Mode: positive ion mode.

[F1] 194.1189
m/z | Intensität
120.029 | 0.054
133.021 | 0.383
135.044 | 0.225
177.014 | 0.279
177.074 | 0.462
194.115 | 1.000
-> Tentative composition C11H16NO2+. This scan alone may not settle the call. Observed at 1.6 min.

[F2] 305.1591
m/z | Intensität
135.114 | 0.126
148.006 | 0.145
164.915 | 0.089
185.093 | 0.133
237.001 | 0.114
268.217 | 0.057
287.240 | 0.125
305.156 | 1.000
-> Tentative composition C12H26NaO7+. Another ion of the same compound would help confirm this. Observed at 1.9 min.

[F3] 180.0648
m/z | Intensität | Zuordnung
95.974 | 0.115 | 
99.979 | 0.171 | 
105.032 | 1.000 | C7H5O+ loss of C2H5NO2
106.036 | 0.182 | 
139.036 | 0.141 | 
139.965 | 0.276 | 
-> Composition C9H10NO3+; not identified further. This scan alone may not settle the call. Observed at 1.9 min.

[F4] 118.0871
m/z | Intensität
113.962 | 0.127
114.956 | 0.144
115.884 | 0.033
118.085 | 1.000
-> Tentative composition C5H12NO2+. This scan alone may not settle the call. Observed at 2.1 min.

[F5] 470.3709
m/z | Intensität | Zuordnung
209.164 | 0.120 | C12H21N2O+
210.166 | 0.039 | 
227.172 | 0.052 | 
322.249 | 0.107 | 
323.253 | 0.047 | 
435.333 | 0.285 | C24H43N4O3+ loss of H2O + NH3
436.335 | 0.113 | 
453.343 | 1.000 | C24H45N4O4+ loss of NH3
454.347 | 0.299 | 
455.350 | 0.051 | 
-> Likely formula C24H44N4O4 ([M+NH4]+, ion C24H48N5O4+). Observed at 2.8 min.
Chance of each structure for C24H44N4O4 [M+NH4]+: O=C1CCCCCNC(=O)CCCCCNC(=O)CCCCCNC(=O)CCCCCN1, p=0.34 | CC(C)CC1NC(=O)C(CC(C)C)NC(=O)C(CC(C)C)NC(=O)C(CC(C)C)NC1=O, p=0.06 | something else, p=0.60

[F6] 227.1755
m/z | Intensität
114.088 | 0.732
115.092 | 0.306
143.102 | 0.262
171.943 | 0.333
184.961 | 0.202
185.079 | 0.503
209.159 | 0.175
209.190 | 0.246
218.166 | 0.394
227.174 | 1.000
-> Tentative composition C12H23N2O2+. This scan alone may not settle the call. Much of the strong signal is not assigned to this ion. Observed at 2.8 min.

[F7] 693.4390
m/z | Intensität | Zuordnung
306.191 | 0.369 | C14H28NO6+
350.233 | 0.244 | C20H32NO4+
394.243 | 0.558 | 
395.249 | 0.232 | 
438.266 | 0.609 | 
482.290 | 0.477 | 
482.324 | 0.187 | 
483.292 | 0.199 | 
676.409 | 1.000 | C30H62NO15+ loss of NH3
677.418 | 0.187 | 
-> Tentative composition C30H65N2O15+. Another ion of the same compound would help confirm this. Observed at 3.0 min.

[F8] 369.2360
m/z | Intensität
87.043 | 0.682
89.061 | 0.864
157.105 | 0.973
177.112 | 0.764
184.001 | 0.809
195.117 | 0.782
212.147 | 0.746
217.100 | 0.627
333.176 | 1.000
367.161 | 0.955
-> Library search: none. Formula: undetermined. Fragments with one fitting formula: 89.061 C4H9O2+, 87.043 C4H7O2+. Observed at 3.1 min.

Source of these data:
Species: Homo sapiens
Instrument: maXis
Study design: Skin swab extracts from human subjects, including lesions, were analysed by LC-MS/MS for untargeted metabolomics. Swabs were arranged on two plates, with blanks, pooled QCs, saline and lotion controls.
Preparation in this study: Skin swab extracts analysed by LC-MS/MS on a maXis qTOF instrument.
Sample metadata: material: skin swab extract
Data set: skin swabs
Repository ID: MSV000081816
